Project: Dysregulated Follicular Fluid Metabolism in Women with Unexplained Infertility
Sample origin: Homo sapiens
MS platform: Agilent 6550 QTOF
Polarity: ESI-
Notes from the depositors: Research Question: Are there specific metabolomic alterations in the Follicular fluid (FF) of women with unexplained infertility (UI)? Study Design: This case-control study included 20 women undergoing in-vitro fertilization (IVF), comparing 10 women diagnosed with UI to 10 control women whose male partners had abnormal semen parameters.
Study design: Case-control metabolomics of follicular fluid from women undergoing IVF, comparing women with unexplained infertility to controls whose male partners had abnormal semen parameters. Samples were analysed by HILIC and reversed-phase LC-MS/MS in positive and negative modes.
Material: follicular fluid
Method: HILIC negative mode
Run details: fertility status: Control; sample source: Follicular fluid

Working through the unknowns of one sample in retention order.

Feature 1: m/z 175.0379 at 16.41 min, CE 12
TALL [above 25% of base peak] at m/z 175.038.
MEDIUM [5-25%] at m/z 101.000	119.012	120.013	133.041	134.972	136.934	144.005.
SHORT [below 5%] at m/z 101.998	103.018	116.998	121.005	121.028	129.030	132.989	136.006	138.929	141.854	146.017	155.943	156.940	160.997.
Tentative composition C10H7O3-. This scan alone may not settle the call.

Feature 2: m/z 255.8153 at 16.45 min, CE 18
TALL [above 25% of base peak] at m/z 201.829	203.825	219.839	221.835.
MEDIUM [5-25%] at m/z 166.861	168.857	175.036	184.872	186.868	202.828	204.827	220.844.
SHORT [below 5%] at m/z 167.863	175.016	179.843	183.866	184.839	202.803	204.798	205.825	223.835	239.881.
Reads as inorganic or metal-containing ion. Estimated probability 0.80.

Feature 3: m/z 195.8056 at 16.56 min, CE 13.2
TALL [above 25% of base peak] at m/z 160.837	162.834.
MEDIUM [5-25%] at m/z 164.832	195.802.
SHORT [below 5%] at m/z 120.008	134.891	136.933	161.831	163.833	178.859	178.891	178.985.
Reads as inorganic or metal-containing ion. Estimated probability 0.80.

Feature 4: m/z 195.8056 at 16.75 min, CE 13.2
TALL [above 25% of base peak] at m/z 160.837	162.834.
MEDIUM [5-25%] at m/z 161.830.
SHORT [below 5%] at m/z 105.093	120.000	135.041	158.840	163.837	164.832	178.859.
Reads as inorganic or metal-containing ion. Estimated probability 0.80.

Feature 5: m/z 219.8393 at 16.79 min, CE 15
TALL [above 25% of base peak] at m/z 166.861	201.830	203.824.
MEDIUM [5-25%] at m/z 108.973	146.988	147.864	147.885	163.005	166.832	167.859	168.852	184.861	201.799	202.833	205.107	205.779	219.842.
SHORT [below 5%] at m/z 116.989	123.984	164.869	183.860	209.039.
Reads as inorganic or metal-containing ion. Estimated probability 0.80.

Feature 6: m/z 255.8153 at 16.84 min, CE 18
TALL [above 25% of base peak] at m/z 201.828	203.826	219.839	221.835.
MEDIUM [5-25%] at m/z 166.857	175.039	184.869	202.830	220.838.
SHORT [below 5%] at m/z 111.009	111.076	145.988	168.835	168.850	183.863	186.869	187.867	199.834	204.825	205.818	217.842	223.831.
Reads as inorganic or metal-containing ion. Estimated probability 0.80.

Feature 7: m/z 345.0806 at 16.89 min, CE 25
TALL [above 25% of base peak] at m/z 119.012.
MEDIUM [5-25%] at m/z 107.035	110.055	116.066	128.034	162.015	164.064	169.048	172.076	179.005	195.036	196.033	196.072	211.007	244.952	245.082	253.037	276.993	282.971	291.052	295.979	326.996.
Small ions: 128.034 C5H6NO3-.

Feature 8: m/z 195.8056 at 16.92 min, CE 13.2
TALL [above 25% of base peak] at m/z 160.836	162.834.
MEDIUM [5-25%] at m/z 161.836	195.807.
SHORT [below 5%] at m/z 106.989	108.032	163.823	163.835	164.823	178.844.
Reads as inorganic or metal-containing ion. Estimated probability 0.80.

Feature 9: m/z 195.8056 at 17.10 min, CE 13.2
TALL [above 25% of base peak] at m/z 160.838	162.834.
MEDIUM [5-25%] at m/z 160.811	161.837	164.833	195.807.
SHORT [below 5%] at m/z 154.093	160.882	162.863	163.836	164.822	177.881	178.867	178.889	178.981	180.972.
Reads as inorganic or metal-containing ion. Estimated probability 0.80.

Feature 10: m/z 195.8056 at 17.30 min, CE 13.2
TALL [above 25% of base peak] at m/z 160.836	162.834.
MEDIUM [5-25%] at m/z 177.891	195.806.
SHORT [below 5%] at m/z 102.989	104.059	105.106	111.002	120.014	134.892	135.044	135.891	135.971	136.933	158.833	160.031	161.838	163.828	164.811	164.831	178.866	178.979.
Reads as inorganic or metal-containing ion. Estimated probability 0.80.

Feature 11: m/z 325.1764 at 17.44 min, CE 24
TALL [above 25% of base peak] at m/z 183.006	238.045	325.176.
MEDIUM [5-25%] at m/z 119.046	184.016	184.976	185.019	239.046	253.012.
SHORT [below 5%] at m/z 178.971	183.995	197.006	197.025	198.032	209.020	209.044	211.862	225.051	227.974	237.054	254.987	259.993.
Tentative composition C21H25O3-. This scan alone may not settle the call.

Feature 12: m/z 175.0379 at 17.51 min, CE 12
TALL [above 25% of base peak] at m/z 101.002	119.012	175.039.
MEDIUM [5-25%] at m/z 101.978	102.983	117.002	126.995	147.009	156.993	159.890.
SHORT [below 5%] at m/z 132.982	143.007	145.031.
Tentative composition C10H7O3-. This scan alone may not settle the call.

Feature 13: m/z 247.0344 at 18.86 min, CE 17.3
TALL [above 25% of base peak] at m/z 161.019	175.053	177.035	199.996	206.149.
Tentative composition C11H7N2O5-. Some main peaks are unassigned, so the spectrum may be mixed.

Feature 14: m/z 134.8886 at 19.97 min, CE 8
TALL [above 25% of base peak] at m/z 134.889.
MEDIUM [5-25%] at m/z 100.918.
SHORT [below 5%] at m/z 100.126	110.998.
Reads as inorganic or metal-containing ion. This scan alone may not settle the call. Estimated probability 0.78.

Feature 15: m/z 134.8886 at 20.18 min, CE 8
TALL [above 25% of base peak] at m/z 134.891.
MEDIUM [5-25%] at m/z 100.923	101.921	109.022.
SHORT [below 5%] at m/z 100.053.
Reads as inorganic or metal-containing ion. This scan alone may not settle the call. Estimated probability 0.78.

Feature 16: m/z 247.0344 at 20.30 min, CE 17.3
TALL [above 25% of base peak] at m/z 118.028 [C7H4NO- (loss of C4H3NO4)]	132.992	175.039 [C10H7O3- (loss of CN2O2)]	205.130.
MEDIUM [5-25%] at m/z 109.117	214.007.
Tentative composition C11H7N2O5-. Estimated probability 0.68.

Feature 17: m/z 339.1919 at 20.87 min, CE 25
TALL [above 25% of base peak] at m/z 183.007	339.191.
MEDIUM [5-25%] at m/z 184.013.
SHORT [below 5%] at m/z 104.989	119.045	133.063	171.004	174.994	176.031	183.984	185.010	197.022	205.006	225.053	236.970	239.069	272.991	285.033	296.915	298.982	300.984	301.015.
Ranked ion formulas (unconfirmed): C15H32O6P- 0.36.

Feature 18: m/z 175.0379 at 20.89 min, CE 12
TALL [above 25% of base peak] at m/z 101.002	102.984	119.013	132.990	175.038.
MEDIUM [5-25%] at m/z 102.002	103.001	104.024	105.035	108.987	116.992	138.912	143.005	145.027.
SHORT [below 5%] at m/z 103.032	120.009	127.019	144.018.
Precursor loses CH2O to 145.027, C3H6 to 132.990.

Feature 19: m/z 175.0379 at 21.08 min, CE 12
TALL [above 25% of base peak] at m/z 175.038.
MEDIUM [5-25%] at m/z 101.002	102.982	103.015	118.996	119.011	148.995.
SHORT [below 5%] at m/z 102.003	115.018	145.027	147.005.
Composition C10H7O3-; not identified further. This scan alone may not settle the call.

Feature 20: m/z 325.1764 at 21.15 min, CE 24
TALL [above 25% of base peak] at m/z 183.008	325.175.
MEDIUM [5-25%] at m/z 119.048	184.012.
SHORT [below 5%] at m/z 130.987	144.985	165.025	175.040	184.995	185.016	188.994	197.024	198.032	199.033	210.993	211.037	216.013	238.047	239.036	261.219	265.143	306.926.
Probably not a sample metabolite as such: iron adduct ion, FeC12H33N2O4-. Estimated probability 0.54.

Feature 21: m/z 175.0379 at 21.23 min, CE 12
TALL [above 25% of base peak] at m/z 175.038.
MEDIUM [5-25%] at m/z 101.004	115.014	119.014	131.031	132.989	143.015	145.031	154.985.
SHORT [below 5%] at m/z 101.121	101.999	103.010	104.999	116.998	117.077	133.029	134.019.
Composition C10H7O3-; not identified further. This scan alone may not settle the call.

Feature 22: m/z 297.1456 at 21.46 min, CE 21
TALL [above 25% of base peak] at m/z 183.006	297.146 [C19H21O3- (precursor)].
MEDIUM [5-25%] at m/z 119.047	184.007	212.046.
SHORT [below 5%] at m/z 104.892	107.035	115.040	140.984	185.001	197.019	199.020	209.019	223.043	225.055 [C14H9O3- (loss of C5H12)]	228.002	233.157	233.183	233.998	256.973	276.987	279.188.
Tentative composition C19H21O3-. This scan alone may not settle the call. Estimated probability 0.89.
